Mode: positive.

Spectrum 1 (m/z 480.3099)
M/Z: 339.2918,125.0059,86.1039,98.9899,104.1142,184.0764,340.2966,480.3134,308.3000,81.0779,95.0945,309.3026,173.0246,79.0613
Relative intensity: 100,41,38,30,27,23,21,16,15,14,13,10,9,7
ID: Ion formula probably C23H47NO7P+. It comes off at 186 s.

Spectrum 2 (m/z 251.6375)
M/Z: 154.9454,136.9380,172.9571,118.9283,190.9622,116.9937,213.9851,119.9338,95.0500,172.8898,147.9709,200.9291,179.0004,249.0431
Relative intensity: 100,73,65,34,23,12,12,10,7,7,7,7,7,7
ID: Likely inorganic or metal-containing ion. It comes off at 186 s.

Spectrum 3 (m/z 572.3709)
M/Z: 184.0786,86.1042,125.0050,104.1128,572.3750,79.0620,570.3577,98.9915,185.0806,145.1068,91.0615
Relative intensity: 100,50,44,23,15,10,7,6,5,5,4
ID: Ion formula C30H55NO7P+; adduct and structure open. Much of the strong signal is not assigned to this ion. It comes off at 187 s.

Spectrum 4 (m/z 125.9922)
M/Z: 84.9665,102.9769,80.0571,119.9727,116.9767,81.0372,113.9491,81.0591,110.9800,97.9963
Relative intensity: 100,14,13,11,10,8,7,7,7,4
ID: Likely inorganic or metal-containing ion. This scan alone may not settle the call. It comes off at 190 s.

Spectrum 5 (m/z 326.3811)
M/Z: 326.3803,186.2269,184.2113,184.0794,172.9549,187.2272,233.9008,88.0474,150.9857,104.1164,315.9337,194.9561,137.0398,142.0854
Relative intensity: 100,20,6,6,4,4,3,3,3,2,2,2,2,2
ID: Ion formula probably C22H48N+. This scan alone may not settle the call. It comes off at 195 s.

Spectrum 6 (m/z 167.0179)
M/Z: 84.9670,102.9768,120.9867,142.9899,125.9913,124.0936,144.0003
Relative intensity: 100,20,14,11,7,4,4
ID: Likely inorganic or metal-containing ion. It comes off at 197 s.

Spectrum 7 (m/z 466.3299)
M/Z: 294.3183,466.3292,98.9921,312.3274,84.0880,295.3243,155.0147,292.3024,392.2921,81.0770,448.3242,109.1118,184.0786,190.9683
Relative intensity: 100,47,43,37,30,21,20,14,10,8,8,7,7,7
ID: Tentatively the lipid LPE O-18:1 (C23H48NO6P, [M+H]+). It comes off at 197 s.
Peaks:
292.3024 C20H38N+
294.3183 C20H40N+
312.3274 C20H42NO+
392.2921 C20H43NO4P+
448.3242 C23H47NO5P+
466.3292 C23H49NO6P+ precursor

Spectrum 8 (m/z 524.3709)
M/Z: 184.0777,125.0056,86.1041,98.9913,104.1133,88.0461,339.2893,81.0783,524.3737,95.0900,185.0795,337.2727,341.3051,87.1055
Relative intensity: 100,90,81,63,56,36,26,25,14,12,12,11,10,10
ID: Ion formula C26H55NO7P+; adduct and structure open. Much of the strong signal is not assigned to this ion. It comes off at 205 s.

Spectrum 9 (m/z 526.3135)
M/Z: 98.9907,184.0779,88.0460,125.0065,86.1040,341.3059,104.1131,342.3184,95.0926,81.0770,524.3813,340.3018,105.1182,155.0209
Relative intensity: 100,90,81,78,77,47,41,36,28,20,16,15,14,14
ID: Ion formula C24H49NO9P+; adduct and structure open. This scan alone may not settle the call. Much of the strong signal is not assigned to this ion. It comes off at 210 s.

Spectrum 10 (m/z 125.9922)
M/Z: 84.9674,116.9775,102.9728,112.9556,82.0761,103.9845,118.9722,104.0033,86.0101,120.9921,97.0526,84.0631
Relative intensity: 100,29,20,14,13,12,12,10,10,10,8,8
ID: Likely inorganic or metal-containing ion. It comes off at 223 s.

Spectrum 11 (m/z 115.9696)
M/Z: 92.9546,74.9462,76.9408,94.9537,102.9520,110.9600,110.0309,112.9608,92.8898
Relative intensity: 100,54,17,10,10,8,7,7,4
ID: Likely inorganic or metal-containing ion. It comes off at 226 s.

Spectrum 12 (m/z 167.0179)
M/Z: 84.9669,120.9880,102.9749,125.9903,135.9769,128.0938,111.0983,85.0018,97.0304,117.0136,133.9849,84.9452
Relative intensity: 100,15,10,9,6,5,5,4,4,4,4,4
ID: Likely inorganic or metal-containing ion. It comes off at 231 s.

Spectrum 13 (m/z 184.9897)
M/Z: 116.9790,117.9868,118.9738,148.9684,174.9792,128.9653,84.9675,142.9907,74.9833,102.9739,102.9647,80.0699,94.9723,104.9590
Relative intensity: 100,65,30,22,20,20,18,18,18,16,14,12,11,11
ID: Likely inorganic or metal-containing ion. This scan alone may not settle the call. It comes off at 235 s.

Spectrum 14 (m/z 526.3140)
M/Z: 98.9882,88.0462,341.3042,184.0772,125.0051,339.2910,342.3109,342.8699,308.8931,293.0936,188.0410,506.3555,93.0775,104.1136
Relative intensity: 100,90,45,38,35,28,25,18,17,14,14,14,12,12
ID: Ion formula probably C24H49NO9P+. Much of the strong signal is not assigned to this ion. It comes off at 242 s.

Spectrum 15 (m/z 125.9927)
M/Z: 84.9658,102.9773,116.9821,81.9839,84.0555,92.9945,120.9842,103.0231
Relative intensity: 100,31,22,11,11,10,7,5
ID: Likely inorganic or metal-containing ion. This scan alone may not settle the call. It comes off at 256 s.

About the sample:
Instrument: impact
This injection: run type: pooled QC; method: organic extract, LC-MS positive
Title: Leishmania major ear infection Apr 2017
Tags: cutaneous leishmaniasis, ear
Repository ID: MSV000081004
